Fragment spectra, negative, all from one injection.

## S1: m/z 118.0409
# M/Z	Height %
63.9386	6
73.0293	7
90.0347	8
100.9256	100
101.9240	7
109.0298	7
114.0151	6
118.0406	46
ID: No confident match or formula. The spectrum may be mixed. Eluted at 6.8 min. CE 35.

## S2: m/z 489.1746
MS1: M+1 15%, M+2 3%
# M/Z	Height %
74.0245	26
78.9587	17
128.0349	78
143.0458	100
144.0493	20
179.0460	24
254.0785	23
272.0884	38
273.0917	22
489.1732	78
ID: Likely formula C20H31N3O9S ([M-H]-, ion C20H30N3O9S-). The selected precursor is its M+1 isotope peak. Estimated probability 0.88. Eluted at 6.9 min. CE 35.

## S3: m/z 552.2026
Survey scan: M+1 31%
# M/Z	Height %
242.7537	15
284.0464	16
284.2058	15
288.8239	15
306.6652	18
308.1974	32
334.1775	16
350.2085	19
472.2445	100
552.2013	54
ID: Losses from the precursor: SO3 to 472.2445. Tentative formulas, best first: C25H34N3O9S- 0.16. Eluted at 7.0 min. CE 35.

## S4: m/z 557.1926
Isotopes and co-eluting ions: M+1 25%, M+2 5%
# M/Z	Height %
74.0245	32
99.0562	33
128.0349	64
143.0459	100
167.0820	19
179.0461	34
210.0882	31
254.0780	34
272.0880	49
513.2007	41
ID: Losses from the precursor: CO2 to 513.2007. Tentative formulas, best first: C23H33N4O10S- 0.42. Eluted at 7.1 min. CE 35.

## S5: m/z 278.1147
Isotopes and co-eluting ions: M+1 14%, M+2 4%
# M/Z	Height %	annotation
118.0407	100	C6H4N3-
187.8818	4
278.1143	16	C13H16N3O4- (precursor)
ID: Best ion formula, uncertain: C13H16N3O4-. Estimated probability 0.68. Eluted at 7.3 min. CE 35.

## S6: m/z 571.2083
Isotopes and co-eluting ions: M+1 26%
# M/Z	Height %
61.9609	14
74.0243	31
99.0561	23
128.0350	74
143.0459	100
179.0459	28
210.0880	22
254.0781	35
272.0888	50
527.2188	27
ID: Tentative formulas, best first: C24H35N4O10S- 0.14. Eluted at 7.4 min. CE 35.

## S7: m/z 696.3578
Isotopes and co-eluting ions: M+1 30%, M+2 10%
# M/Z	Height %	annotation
74.0244	10	C2H4NO2-
128.0350	100	C5H6NO3-
153.0666	20	C7H9N2O2-
197.1292	17	C10H17N2O2-
241.1191	30	C11H17N2O4-
258.0306	9
492.7917	10
526.6646	10
691.7761	10
696.3552	11	C31H50N7O11- (precursor)
ID: Likely formula C31H51N7O11 ([M-H]-, ion C31H50N7O11-). Likely class: Polypeptides. Estimated probability 0.89. Eluted at 7.4 min. CE 35.

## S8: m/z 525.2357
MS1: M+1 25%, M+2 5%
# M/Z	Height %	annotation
73.0405	17	C2H5N2O-
114.0516	13
114.0557	100	C5H8NO2-
119.0498	15	C8H7O-
130.0618	17	C4H8N3O2-
142.0660	24	C10H8N-
248.1079	19	C17H14NO-
292.0977	59	C18H14NO3-
410.1724	10
525.2355	50	C27H33N4O7- (precursor)
ID: Likely formula C27H34N4O7 ([M-H]-, ion C27H33N4O7-). A better scan would help confirm this. Estimated probability 0.93. Eluted at 7.6 min. CE 35.
Chance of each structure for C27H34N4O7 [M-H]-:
- CC(O)C(N)C(=O)NC(Cc1ccc(O)cc1)C(=O)NC(Cc1ccccc1)C(=O)N1CCCC1C(=O)O (in silico) 20%
- none of these 80%

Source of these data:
Sample origin: Homo sapiens
Acquired on: Thermo Fusion Tribrid Orbitrap
Preparation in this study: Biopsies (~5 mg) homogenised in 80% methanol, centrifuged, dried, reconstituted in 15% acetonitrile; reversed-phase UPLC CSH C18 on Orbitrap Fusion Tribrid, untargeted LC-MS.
Sample metadata: material: colon biopsy; clinical group: ulcerative colitis; treatment: before FMT-AID; chromatography: Reversed phase; ACQUITY UPLC CSH C18 (100 x 1 mm, 1.7 um); sample source: Biopsy
Dataset: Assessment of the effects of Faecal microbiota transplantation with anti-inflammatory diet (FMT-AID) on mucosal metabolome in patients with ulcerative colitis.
